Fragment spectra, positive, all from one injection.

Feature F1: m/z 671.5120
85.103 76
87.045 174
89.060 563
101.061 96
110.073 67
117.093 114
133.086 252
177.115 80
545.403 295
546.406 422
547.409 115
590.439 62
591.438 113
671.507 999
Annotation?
Small ions: 89.060 C4H9O2+, 87.045 C4H7O2+. Possible markers: 89.060 (polyethylene glycol unit). Elutes at 6.2 min.

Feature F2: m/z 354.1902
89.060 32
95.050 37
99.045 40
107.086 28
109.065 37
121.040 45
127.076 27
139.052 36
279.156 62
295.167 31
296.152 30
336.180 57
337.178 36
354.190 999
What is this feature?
Best ion formula, uncertain: C16H29NNaO6+. A better scan would help confirm this. Elutes at 2.5 min.
Peak assignments: 89.060 = C4H9O2+; 95.050 = C6H7O+; 99.045 = C5H7O2+; 107.086 = C8H11+; 109.065 = C7H9O+; 127.076 = C7H11O2+; 279.156 = C14H24NaO4+; 336.180 = C16H27NNaO5+; 354.190 = C16H29NNaO6+ (precursor)

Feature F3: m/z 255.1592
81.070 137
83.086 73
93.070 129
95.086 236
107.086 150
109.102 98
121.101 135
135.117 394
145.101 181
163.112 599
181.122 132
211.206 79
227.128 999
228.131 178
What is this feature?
Likely formula C14H22O4 ([M+H]+, ion C14H23O4+). A better scan would help confirm this. Elutes at 4.7 min.
Peak assignments: 81.070 = C6H9+; 83.086 = C6H11+; 93.070 = C7H9+; 95.086 = C7H11+; 107.086 = C8H11+; 109.102 = C8H13+; 121.101 = C9H13+; 135.117 = C10H15+; 145.101 = C11H13+; 163.112 = C11H15O+; 181.122 = C11H17O2+; 227.128 = C12H19O4+

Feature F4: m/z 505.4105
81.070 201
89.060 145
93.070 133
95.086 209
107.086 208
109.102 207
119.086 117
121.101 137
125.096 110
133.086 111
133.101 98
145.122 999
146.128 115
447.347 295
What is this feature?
Best ion formula, uncertain: C28H57O7+. A better scan would help confirm this. Elutes at 5.7 min.
Peak assignments: 81.070 = C6H9+; 93.070 = C7H9+; 95.086 = C7H11+; 107.086 = C8H11+; 109.102 = C8H13+; 119.086 = C9H11+; 121.101 = C9H13+; 133.101 = C10H13+; 145.122 = C8H17O2+

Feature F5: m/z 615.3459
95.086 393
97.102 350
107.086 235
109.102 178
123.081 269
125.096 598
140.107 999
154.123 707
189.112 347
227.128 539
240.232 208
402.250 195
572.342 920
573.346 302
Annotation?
Best ion formula, uncertain: C30H51N2O11+. Elutes at 4.3 min.
Peak assignments: 95.086 = C7H11+; 97.102 = C7H13+; 107.086 = C8H11+; 109.102 = C8H13+; 140.107 = C8H14NO+; 154.123 = C9H16NO+; 189.112 = C9H17O4+; 227.128 = C12H19O4+; 240.232 = C15H30NO+; 402.250 = C20H36NO7+; 572.342 = C29H50NO10+

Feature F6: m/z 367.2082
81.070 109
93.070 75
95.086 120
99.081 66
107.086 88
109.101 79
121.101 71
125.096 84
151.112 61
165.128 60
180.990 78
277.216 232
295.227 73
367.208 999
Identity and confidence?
Likely formula C18H32O6 ([M+Na]+, ion C18H32NaO6+). A better scan would help confirm this. Elutes at 4.9 min.
Peak assignments: 81.070 = C6H9+; 93.070 = C7H9+; 95.086 = C7H11+; 99.081 = C6H11O+; 107.086 = C8H11+; 109.101 = C8H13+; 121.101 = C9H13+; 151.112 = C10H15O+; 165.128 = C11H17O+; 367.208 = C18H32NaO6+ (precursor)

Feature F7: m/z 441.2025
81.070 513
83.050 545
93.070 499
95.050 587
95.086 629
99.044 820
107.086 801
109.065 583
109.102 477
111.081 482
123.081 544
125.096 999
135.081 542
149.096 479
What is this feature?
Formula candidates: C24H29N2O6+, score 0.58; C22H34O7P+, score 0.21. The first would be C24H28N2O6 as [M+H]+. If C24H29N2O6+: assigned ions: 149.096 C10H13O+, 111.081 C7H11O+, 109.102 C8H13+, 109.065 C7H9O+, 107.086 C8H11+, 99.044 C5H7O2+, 95.086 C7H11+, 95.050 C6H7O+, 93.070 C7H9+, 83.050 C5H7O+, 81.070 C6H9+. Elutes at 3.9 min.

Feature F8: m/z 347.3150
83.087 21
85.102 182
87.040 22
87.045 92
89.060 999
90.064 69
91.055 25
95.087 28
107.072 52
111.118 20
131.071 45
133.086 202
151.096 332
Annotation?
[M+H]+ of C20H42O4; probably 2-[2-(2-tetradecoxyethoxy)ethoxy]ethanol, CCCCCCCCCCCCCCOCCOCCOCCO or a near isomer. Likely class: Organooxygen compounds. Elutes at 6.1 min.
Chance of each structure for C20H42O4 [M+H]+: 2-[2-(2-tetradecoxyethoxy)ethoxy]ethanol, CCCCCCCCCCCCCCOCCOCCOCCO 0.71; something else 0.29
Peak assignments: 85.102 = C6H13+; 131.071 = C6H11O3+; 151.096 = C6H15O4+

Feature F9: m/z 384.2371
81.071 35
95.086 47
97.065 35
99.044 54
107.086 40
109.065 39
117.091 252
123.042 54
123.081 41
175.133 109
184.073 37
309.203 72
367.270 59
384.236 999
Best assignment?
Likely formula C18H35NO6 ([M+Na]+, ion C18H35NNaO6+). Another ion of the same compound would help confirm this. Elutes at 3.2 min.
Peak assignments: 81.071 = C6H9+; 95.086 = C7H11+; 97.065 = C6H9O+; 99.044 = C5H7O2+; 107.086 = C8H11+; 109.065 = C7H9O+; 117.091 = C6H13O2+; 123.042 = C5H8NaO2+; 175.133 = C9H19O3+; 384.236 = C18H35NNaO6+ (precursor)

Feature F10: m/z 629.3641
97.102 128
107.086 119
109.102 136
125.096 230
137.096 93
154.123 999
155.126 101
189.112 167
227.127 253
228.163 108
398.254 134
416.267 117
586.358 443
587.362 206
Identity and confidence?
Likely formula C31H52N2O11 ([M+H]+, ion C31H53N2O11+). A better scan would help confirm this. Elutes at 4.4 min.
Peak assignments: 97.102 = C7H13+; 107.086 = C8H11+; 109.102 = C8H13+; 137.096 = C9H13O+; 154.123 = C9H16NO+; 189.112 = C9H17O4+; 227.127 = C12H19O4+; 228.163 = C15H20N2+•; 398.254 = C21H36NO6+; 416.267 = C21H38NO7+; 586.358 = C30H52NO10+

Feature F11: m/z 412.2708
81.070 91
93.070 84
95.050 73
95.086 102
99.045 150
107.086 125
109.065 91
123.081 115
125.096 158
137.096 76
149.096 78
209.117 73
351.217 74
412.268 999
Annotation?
Formula candidates: C22H38NO6+, score 0.50. If C22H38NO6+: peaks explained: 351.217 C20H31O5+, 209.117 C12H17O3+, 149.096 C10H13O+, 137.096 C9H13O+, 109.065 C7H9O+, 107.086 C8H11+, 99.045 C5H7O2+, 95.086 C7H11+, 95.050 C6H7O+, 93.070 C7H9+, 81.070 C6H9+. Elutes at 3.5 min.

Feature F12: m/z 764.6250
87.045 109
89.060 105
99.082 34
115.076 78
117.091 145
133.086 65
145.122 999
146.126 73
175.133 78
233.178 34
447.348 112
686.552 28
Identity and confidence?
Small ions: 117.091 C6H13O2+, 89.060 C4H9O2+, 87.045 C4H7O2+. Elutes at 6.5 min.

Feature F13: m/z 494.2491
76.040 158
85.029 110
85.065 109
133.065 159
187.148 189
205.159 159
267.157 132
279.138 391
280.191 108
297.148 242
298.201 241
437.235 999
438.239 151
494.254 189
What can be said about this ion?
Small ions: 85.065 C5H9O+, 85.029 C4H5O2+, 76.040 C2H6NO2+. Elutes at 2.3 min.

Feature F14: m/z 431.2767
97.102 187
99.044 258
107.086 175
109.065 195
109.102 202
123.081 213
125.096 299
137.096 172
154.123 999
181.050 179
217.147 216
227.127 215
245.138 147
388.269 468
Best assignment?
Small ions: 109.102 C8H13+, 109.065 C7H9O+, 107.086 C8H11+, 99.044 C5H7O2+, 97.102 C7H13+. Elutes at 3.3 min.

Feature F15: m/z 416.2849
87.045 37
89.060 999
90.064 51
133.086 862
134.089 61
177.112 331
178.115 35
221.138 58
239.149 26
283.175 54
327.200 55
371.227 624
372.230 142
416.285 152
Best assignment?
Likely formula C18H38O9 ([M+NH4]+, ion C18H42NO9+). Elutes at 2.0 min.
Chance of each structure for C18H38O9 [M+NH4]+: 3,6,9,12,15,18,21,24-octaoxahexacosan-1-ol, CCOCCOCCOCCOCCOCCOCCOCCOCCO 0.41; something else 0.59
Peak assignments: 89.060 = C4H9O2+; 133.086 = C6H13O3+; 177.112 = C8H17O4+; 221.138 = C10H21O5+; 283.175 = C12H27O7+; 327.200 = C14H31O8+; 371.227 = C16H35O9+; 416.285 = C18H42NO9+ (precursor)

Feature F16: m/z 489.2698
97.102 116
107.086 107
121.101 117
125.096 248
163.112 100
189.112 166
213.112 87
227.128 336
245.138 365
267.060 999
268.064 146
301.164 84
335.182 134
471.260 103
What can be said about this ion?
Ion formula C24H41O10+; adduct and structure open. Elutes at 4.0 min.
Peak assignments: 97.102 = C7H13+; 107.086 = C8H11+; 121.101 = C9H13+; 163.112 = C11H15O+; 189.112 = C9H17O4+; 213.112 = C11H17O4+; 227.128 = C12H19O4+; 245.138 = C12H21O5+; 301.164 = C15H25O6+; 471.260 = C24H39O9+

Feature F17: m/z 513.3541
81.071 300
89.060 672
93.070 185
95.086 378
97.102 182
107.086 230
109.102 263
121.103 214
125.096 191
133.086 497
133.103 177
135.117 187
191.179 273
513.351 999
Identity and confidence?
Small ions: 135.117 C10H15+, 109.102 C8H13+, 107.086 C8H11+, 97.102 C7H13+, 95.086 C7H11+, 93.070 C7H9+, 89.060 C4H9O2+, 81.071 C6H9+. Possible markers: 89.060 (polyethylene glycol unit). Elutes at 5.6 min.

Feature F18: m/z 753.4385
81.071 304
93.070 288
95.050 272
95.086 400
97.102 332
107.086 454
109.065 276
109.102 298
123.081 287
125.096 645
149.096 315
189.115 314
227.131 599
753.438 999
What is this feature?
Best ion formula, uncertain: C38H66NaO13+. Another ion of the same compound would help confirm this. Elutes at 5.0 min.
Peak assignments: 81.071 = C6H9+; 93.070 = C7H9+; 95.050 = C6H7O+; 95.086 = C7H11+; 97.102 = C7H13+; 107.086 = C8H11+; 109.065 = C7H9O+; 109.102 = C8H13+; 149.096 = C10H13O+; 753.438 = C38H66NaO13+ (precursor)

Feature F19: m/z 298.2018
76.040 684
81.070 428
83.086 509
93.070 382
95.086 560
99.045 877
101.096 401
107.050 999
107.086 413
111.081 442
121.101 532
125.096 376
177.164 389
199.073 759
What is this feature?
Tentatively the lipid FA 14:2;O amide of glycine (C16H27NO4, [M+H]+). Elutes at 3.4 min.
Peak assignments: 76.040 = C2H6NO2+; 81.070 = C6H9+; 83.086 = C6H11+; 93.070 = C7H9+; 95.086 = C7H11+; 99.045 = C5H7O2+; 101.096 = C6H13O+; 107.050 = C7H7O+; 107.086 = C8H11+; 111.081 = C7H11O+; 121.101 = C9H13+; 177.164 = C13H21+

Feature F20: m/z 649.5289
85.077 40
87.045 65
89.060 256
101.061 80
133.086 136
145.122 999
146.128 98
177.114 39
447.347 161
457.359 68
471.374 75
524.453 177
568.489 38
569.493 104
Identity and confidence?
Small ions: 101.061 C5H9O2+, 89.060 C4H9O2+. Possible markers: 89.060 (polyethylene glycol unit). Elutes at 6.2 min.

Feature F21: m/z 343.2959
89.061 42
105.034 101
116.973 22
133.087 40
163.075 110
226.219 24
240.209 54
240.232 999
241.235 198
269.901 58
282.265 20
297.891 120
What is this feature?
Ion formula C19H39N2O3+; adduct and structure open. A better scan would help confirm this. Elutes at 7.8 min.
Peak assignments: 105.034 = C7H5O+; 163.075 = C10H11O2+; 240.232 = C15H30NO+

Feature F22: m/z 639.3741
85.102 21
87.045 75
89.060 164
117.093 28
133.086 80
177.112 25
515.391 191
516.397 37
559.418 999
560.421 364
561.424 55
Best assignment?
Likely formula C29H60O11S ([M+Na]+, ion C29H60NaO11S+). Elutes at 6.3 min.
Chance of each structure for C29H60O11S [M+Na]+: CCCCCCCCCCCCCCCOCCOCCOCCOCCOCCOCCOCCOS(=O)(=O)O (in silico) 0.20; something else 0.80
Peak assignments: 87.045 = C4H7O2+; 89.060 = C4H9O2+; 133.086 = C6H13O3+; 515.391 = C27H56NaO7+; 559.418 = C29H60NaO8+

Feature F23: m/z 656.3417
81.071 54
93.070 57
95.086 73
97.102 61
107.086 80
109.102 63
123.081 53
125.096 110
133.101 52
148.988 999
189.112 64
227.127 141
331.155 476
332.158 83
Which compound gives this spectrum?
Formula candidates: C29H55NO13P+, score 0.13. Small ions: 133.101 C10H13+, 109.102 C8H13+, 107.086 C8H11+, 97.102 C7H13+, 95.086 C7H11+, 93.070 C7H9+, 81.071 C6H9+. Elutes at 4.9 min.

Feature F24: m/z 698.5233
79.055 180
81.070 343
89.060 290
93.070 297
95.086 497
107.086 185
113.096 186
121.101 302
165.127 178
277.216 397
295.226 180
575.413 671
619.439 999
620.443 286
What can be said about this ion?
Best ion formula, uncertain: C39H72NO9+. Elutes at 5.8 min.
Peak assignments: 79.055 = C6H7+; 81.070 = C6H9+; 93.070 = C7H9+; 95.086 = C7H11+; 107.086 = C8H11+; 113.096 = C7H13O+; 121.101 = C9H13+; 165.127 = C11H17O+; 277.216 = C18H29O2+; 295.226 = C18H31O3+

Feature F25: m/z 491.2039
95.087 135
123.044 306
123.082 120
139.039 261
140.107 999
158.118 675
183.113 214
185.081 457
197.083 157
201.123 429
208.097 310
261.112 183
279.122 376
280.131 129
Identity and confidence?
Likely formula C24H30N2O9 ([M+H]+, ion C24H31N2O9+). Elutes at 1.8 min.
Peak assignments: 123.044 = C7H7O2+; 139.039 = C7H7O3+; 140.107 = C8H14NO+; 158.118 = C8H16NO2+; 183.113 = C9H15N2O2+; 185.081 = C9H13O4+; 197.083 = C13H11NO+•; 201.123 = C9H17N2O3+; 208.097 = C11H14NO3+; 261.112 = C15H17O4+; 279.122 = C15H19O5+; 280.131 = C15H20O5+•

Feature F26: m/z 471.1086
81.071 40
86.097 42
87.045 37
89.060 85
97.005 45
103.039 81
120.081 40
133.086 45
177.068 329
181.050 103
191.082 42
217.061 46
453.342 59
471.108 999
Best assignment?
Small ions: 120.081 C8H10N+, 103.039 C4H7O3+, 89.060 C4H9O2+, 87.045 C4H7O2+, 86.097 C5H12N+. Possible markers: 89.060 (polyethylene glycol unit). Elutes at 2.5 min.

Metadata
Listed for the study as a whole: Homo sapiens, environmental samples
Mass spectrometer: Orbitrap (Q-Exactive)
Study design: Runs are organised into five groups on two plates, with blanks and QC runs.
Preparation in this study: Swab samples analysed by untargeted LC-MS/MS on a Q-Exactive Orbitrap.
Sample metadata: material: swab
